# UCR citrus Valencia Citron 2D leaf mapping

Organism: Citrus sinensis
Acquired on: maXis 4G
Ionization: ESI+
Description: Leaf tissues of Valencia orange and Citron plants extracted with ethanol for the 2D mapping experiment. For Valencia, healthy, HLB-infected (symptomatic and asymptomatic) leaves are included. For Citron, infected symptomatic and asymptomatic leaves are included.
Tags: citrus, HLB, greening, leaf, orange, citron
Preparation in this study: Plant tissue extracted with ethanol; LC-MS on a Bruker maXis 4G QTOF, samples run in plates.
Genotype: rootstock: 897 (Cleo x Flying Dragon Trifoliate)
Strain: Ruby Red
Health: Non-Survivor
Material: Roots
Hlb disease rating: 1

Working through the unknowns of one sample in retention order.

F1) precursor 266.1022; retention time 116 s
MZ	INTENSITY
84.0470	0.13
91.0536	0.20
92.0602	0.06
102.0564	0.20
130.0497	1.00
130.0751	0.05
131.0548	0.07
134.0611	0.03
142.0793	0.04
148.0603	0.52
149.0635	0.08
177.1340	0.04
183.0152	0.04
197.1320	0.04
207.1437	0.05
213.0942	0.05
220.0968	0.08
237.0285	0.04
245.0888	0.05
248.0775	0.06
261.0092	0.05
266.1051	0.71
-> Tentative formulas, best first: C13H16NO5+ (score 0.78, explains 41%). If right, neutral C13H15NO5, [M+H]+. Under C13H16NO5+: fragments: 220.0968 C12H14NO3+, 148.0603 C5H10NO4+, 130.0497 C5H8NO3+, 91.0536 C7H7+. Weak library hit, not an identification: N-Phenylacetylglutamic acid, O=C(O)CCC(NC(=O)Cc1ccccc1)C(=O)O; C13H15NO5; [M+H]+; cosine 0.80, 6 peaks.

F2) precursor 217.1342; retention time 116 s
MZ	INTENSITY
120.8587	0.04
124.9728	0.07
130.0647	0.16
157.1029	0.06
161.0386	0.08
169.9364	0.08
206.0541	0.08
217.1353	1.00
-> Tentative composition C13H17N2O+. This scan alone may not settle the call.

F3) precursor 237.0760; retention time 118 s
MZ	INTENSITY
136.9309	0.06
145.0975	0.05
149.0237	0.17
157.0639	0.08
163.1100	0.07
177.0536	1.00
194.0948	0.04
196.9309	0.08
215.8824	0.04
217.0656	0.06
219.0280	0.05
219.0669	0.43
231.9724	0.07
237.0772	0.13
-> Ion C12H13O5+, likely [M+H]+ of C12H12O5; structure open.
Peak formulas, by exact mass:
- 149.0237: C8H5O3+ (loss of C4H8O2)
- 157.0639: C11H9O+ (loss of CH4O4)
- 177.0536: C10H9O3+ (loss of C2H4O2)
- 219.0669: C12H11O4+ (loss of H2O)
- 237.0772: precursor
Structure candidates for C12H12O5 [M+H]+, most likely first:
- ethyl 4-(2-methoxy-2-oxoacetyl)benzoate, CCOC(=O)c1ccc(C(=O)C(=O)OC)cc1 0.06
- O=C1OCC2OC(c3ccccc3)OC2C1O 0.04
- other 0.90

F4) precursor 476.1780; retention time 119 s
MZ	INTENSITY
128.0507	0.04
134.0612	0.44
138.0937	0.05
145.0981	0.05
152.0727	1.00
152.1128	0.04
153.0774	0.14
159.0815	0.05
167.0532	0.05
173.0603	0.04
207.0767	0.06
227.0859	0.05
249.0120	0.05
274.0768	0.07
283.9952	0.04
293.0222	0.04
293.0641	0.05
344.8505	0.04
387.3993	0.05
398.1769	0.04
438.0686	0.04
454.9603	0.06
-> The ion is C20H30NO12+. This scan alone may not settle the call. Some main peaks are unassigned, so the spectrum may be mixed.

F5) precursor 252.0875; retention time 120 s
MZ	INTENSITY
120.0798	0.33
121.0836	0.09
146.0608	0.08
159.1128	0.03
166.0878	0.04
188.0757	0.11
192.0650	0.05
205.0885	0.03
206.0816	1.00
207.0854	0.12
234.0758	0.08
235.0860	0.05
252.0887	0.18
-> [M+H]+ of C12H13NO5; best candidate, uncertain: n-carboxyacetyl-d-phenylalanine, O=C(O)CC(=O)NC(Cc1ccccc1)C(=O)O. Likely class: Carboxylic acids and derivatives. This scan alone may not settle the call.
Peak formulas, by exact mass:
- 120.0798: C8H10N+
- 146.0608: C9H8NO+
- 192.0650: C10H10NO3+ (loss of C2H4O2)
- 206.0816: C11H12NO3+ (loss of CH2O2)
- 234.0758: C12H12NO4+ (loss of H2O)
- 252.0887: precursor
Structure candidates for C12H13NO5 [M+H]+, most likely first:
- n-carboxyacetyl-d-phenylalanine, O=C(O)CC(=O)NC(Cc1ccccc1)C(=O)O 0.51
- other 0.49

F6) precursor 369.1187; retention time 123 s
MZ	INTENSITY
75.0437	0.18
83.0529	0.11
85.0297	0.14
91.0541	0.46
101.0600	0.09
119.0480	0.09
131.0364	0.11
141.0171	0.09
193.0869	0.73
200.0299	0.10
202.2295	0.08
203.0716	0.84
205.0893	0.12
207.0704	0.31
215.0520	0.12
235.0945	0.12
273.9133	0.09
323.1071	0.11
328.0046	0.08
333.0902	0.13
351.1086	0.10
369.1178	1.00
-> Tentative composition C17H21O9+.
Peak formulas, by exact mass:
- 75.0437: C3H7O2+
- 85.0297: C4H5O2+
- 91.0541: C7H7+
- 101.0600: C5H9O2+
- 119.0480: C8H7O+
- 141.0171: C6H5O4+
- 193.0869: C11H13O3+
- 203.0716: C12H11O3+
- 235.0945: C13H15O4+
- 351.1086: C17H19O8+ (loss of H2O)
- 369.1178: precursor

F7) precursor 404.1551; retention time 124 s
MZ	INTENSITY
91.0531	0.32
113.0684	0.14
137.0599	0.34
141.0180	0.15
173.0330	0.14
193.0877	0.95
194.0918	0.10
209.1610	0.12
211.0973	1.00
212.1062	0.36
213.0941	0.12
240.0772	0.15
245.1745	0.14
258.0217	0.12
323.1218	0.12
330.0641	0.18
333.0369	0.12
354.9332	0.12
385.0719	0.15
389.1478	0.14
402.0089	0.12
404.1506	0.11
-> Tentative composition C17H26NO10+.
Peak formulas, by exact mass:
- 91.0531: C7H7+
- 137.0599: C8H9O2+
- 141.0180: C6H5O4+
- 211.0973: C11H15O4+
- 212.1062: C14H14NO+
- 404.1506: precursor

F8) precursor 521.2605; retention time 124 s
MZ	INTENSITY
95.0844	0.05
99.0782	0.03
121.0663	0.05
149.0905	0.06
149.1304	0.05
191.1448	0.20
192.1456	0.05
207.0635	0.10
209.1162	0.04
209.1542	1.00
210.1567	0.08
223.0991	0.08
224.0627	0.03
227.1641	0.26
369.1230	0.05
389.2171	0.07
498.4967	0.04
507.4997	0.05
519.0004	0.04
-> The ion is C24H41O12+. This scan alone may not settle the call.
Peak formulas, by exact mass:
- 95.0844: C7H11+
- 207.0635: C11H11O4+
- 209.1162: C12H17O3+
- 209.1542: C13H21O2+
- 227.1641: C13H23O3+
- 389.2171: C19H33O8+
Structure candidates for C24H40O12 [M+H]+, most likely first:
- CC1=CC(=O)CC(C)(C)C1(O)CCC(C)OC1OC(COC2OC(CO)C(O)C2O)C(O)C(O)C1O 0.13
- CC(C=CC1(O)C(C)CC(=O)CC1(C)C)OC1OC(COC2OCC(O)C(O)C2O)C(O)C(O)C1O 0.07
- other 0.80

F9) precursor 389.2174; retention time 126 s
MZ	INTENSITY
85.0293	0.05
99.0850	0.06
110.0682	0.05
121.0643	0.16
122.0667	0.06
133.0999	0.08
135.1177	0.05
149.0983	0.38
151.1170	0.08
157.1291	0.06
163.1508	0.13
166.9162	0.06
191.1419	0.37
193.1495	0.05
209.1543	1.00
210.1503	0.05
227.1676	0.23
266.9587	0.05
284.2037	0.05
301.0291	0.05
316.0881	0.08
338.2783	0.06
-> Ion C19H33O8+, likely [M+H]+ of C19H32O8; structure open. This scan alone may not settle the call.
Peak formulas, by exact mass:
- 85.0293: C4H5O2+
- 121.0643: C8H9O+
- 133.0999: C10H13+
- 135.1177: C10H15+
- 191.1419: C13H19O+
- 209.1543: C13H21O2+
Structure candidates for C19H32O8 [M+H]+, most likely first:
- icariside B5, CC1=CC(=O)CC(C)(C)C1(O)CCC(C)OC1OC(CO)C(O)C(O)C1O 0.15
- Ascleposide E, CC(=O)CCC1C2(C)COC1(C)CC(OC1OC(CO)C(O)C(O)C1O)C2 0.06
- 5a,6a-Epoxy-7E-megastigmene-3a,9e-diol 3-glucoside, CC(O)C=CC12OC1(C)CC(OC1OC(CO)C(O)C(O)C1O)CC2(C)C 0.04
- other 0.75

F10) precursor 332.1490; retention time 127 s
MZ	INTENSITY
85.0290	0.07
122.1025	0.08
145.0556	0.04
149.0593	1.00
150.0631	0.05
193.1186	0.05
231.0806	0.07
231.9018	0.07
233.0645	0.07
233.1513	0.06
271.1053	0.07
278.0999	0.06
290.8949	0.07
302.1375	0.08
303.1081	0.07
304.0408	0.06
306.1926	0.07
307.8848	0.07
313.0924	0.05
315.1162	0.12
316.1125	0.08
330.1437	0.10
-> Tentative composition C18H22NO5+.
Peak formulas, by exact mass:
- 85.0290: C4H5O2+
- 149.0593: C9H9O2+
- 231.0806: C17H11O+
- 233.1513: C15H21O2+ (loss of C3HNO3)
- 278.0999: C14H16NO5+ (loss of C4H6)
- 302.1375: C17H20NO4+ (loss of CH2O)

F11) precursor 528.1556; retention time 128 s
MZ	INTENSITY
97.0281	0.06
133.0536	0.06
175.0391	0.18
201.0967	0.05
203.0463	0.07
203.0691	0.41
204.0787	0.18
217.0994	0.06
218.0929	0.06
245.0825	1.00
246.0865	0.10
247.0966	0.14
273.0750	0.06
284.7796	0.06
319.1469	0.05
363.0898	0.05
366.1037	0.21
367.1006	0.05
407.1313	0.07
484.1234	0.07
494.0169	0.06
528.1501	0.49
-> Ion C23H30NO11S+, likely [M+H]+ of C23H29NO11S; structure open. This scan alone may not settle the call.
Peak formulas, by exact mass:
- 97.0281: C5H5O2+
- 175.0391: C10H7O3+
- 203.0691: C12H11O3+
- 217.0994: C17H13+
- 247.0966: C14H15O4+
- 407.1313: C20H23O9+
- 484.1234: C21H26NO10S+ (loss of C2H4O)
- 528.1501: precursor
Structure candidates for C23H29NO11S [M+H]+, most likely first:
- CC1(C)Oc2ccc3ccc(=O)oc3c2C(SCC(N)C(=O)O)C1OC1OC(CO)C(O)C(O)C1O (in silico) 0.14
- other 0.86

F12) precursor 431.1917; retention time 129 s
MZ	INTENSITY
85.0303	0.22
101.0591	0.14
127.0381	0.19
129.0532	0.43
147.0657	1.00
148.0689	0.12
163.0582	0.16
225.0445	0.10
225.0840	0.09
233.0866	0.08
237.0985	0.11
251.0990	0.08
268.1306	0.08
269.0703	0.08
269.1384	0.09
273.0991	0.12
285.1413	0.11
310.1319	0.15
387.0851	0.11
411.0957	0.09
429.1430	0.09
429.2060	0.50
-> Tentative composition C20H31O10+.
Peak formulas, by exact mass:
- 101.0591: C5H9O2+
- 127.0381: C6H7O3+
- 129.0532: C6H9O3+
- 147.0657: C6H11O4+
- 237.0985: C9H17O7+
- 269.1384: C14H21O5+
- 273.0991: C12H17O7+

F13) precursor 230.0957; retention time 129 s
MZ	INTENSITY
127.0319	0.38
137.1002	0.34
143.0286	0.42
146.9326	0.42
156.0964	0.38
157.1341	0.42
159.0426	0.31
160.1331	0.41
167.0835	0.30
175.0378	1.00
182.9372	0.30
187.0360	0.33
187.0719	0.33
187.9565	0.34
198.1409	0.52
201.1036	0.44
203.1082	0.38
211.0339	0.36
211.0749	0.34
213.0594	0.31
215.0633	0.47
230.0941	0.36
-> The ion is C9H16N3O2S+. This scan alone may not settle the call.

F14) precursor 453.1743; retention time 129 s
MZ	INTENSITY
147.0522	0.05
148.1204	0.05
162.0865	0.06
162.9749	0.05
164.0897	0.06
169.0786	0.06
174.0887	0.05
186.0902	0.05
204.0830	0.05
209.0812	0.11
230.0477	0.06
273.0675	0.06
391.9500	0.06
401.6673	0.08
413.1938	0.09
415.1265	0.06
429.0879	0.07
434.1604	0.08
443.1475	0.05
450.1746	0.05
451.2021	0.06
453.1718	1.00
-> Tentative composition C20H30NaO10+. This ion alone may not settle the call.

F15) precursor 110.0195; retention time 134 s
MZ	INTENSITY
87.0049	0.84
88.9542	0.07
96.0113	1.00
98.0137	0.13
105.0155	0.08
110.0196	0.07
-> Reads as magnesium adduct ion (MgC2H4N3O+). This scan alone may not settle the call.
